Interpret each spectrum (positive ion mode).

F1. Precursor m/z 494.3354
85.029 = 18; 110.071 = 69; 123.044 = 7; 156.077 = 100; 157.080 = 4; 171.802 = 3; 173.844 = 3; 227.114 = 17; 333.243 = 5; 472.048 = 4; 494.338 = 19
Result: Likely formula C25H43N5O5 ([M+H]+, ion C25H44N5O5+). This scan alone may not settle the call. Retention time: 313 s.
Annotated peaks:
494.338 precursor
333.243 C21H33O3+
227.114 C9H15N4O3+
156.077 C6H10N3O2+
123.044 C7H7O2+
110.071 C5H8N3+
85.029 C4H5O2+
Ranked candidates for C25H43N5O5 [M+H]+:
0.46 CCCCCCCCCCCCCC(=O)NCC(=O)NC(C)C(=O)NC(Cc1cnc[nH]1)C(=O)O
0.54 other

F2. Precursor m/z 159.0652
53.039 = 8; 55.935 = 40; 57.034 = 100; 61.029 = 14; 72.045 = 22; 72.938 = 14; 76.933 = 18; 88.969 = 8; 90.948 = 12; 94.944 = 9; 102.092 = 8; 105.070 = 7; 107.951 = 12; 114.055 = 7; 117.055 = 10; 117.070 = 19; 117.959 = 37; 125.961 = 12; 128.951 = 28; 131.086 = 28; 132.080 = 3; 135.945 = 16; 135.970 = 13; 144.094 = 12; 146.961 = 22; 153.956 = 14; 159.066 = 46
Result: Likely formula C7H10O4 ([M+H]+, ion C7H11O4+). Retention time: 302 s.

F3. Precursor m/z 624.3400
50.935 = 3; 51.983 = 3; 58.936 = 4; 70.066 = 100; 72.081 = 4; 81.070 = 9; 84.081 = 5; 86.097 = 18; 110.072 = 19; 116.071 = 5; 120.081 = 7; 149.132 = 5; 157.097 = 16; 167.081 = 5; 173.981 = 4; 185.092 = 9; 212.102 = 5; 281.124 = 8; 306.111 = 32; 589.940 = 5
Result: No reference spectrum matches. Formula: undetermined. Fragments with one fitting formula: 157.097 C7H13N2O2+, 120.081 C8H10N+, 110.072 C5H8N3+, 86.097 C5H12N+, 81.070 C6H9+, 70.066 C4H8N+. Possible markers: 110.072 (histidine immonium), 86.097 (leucine or isoleucine immonium), 70.066 (proline immonium). Retention time: 302 s.

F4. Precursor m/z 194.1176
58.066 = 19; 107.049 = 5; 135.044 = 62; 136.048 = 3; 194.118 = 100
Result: Tentatively (4-carboxyphenyl)methyl-trimethylazanium, C[N+](C)(C)Cc1ccc(C(=O)O)cc1 (C11H16NO2, [M]+). Retention time: 310 s.
Annotated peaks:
194.118 precursor
135.044 C8H7O2+ (C3H9N lost)
107.049 C7H7O+ (C4H9NO lost)
58.066 C3H8N+
Ranked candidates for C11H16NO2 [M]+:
0.58 (4-carboxyphenyl)methyl-trimethylazanium, C[N+](C)(C)Cc1ccc(C(=O)O)cc1
0.06 (3-carboxyphenyl)methyl-trimethylazanium, C[N+](C)(C)Cc1cccc(C(=O)O)c1
0.36 other

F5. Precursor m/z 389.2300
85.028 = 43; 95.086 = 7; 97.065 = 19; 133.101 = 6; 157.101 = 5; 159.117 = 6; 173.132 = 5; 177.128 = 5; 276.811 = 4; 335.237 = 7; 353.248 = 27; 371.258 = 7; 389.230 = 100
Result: Likely formula C21H34O5 ([M+Na]+, ion C21H34NaO5+). This scan alone may not settle the call. Retention time: 311 s.
Annotated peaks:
389.230 precursor
177.128 C12H17O+
173.132 C13H17+
159.117 C12H15+
157.101 C12H13+
133.101 C10H13+
97.065 C6H9O+
95.086 C7H11+
85.028 C4H5O2+
Ranked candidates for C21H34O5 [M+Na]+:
0.35 Cortolone, CC12CCC(O)CC1CCC1C2C(=O)CC2(C)C1CCC2(O)C(O)CO
0.03 COC1CC2(CCC3(O2)C(C)C(=O)CC2C(C)(C)C(O)CCC23C)CO1
0.62 other

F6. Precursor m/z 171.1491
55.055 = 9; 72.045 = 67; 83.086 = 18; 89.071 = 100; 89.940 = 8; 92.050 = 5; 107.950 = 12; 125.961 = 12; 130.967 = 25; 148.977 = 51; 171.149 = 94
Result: [M+H]+ of C9H18N2O; a weak lead is 3-Cyclohexyl-1,1-dimethylurea, CN(C)C(=O)NC1CCCCC1 or something close to it. Retention time: 310 s.
Annotated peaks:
171.149 precursor
92.050 C6H6N+ (C3H13NO lost)
89.071 C3H9N2O+ (C6H10 lost)
83.086 C6H11+ (C3H8N2O lost)
72.045 C3H6NO+ (C6H13N lost)
55.055 C4H7+
Ranked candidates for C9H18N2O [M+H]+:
0.35 3-Cyclohexyl-1,1-dimethylurea, CN(C)C(=O)NC1CCCCC1
0.65 other

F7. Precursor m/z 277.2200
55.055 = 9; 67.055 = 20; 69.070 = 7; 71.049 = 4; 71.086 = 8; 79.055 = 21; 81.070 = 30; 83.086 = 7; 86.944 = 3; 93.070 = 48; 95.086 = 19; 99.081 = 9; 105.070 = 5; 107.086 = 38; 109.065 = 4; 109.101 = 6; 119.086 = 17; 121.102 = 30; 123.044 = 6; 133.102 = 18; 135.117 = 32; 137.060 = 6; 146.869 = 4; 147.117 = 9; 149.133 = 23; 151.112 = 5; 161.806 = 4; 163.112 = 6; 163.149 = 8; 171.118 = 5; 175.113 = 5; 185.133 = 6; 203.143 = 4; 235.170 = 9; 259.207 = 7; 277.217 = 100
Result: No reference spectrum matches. Ranked ion formulas (unconfirmed): C15H33O2S+ 0.23. Fragments with one fitting formula: 71.086 C5H11+, 71.049 C4H7O+, 69.070 C5H9+, 67.055 C5H7+, 55.055 C4H7+. Retention time: 302 s.

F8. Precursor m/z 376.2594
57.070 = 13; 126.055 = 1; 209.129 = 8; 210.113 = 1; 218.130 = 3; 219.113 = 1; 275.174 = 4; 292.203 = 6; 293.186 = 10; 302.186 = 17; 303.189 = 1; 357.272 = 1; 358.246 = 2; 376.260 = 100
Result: [M+H]+ of C21H33N3O3, probably CC(C)(C)C(=O)Nc1cc(NC(=O)C(C)(C)C)cc(NC(=O)C(C)(C)C)c1. Retention time: 313 s.
Annotated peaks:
376.260 precursor
302.186 C17H24N3O2+ (C4H10O lost)
293.186 C16H25N2O3+ (C5H9N lost)
292.203 C16H26N3O2+ (*Nc1cc(NC(=O)C(C)(C)C)cc(NC(=O)C(C)(C)C)c1)
219.113 C12H15N2O2+
218.130 C14H18O2+•
210.113 C11H16NO3+
209.129 C11H17N2O2+
126.055 C6H8NO2+
57.070 C4H9+ (*C(C)(C)C)
Ranked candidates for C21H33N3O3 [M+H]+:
0.76 CC(C)(C)C(=O)Nc1cc(NC(=O)C(C)(C)C)cc(NC(=O)C(C)(C)C)c1
0.24 other

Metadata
Organism: Mus musculus
Mass spectrometer: Q Exactive
Extract: methanol-water (1:1)
Method: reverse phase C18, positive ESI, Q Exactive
Title: ABX 3D Mouse Plates 1-16
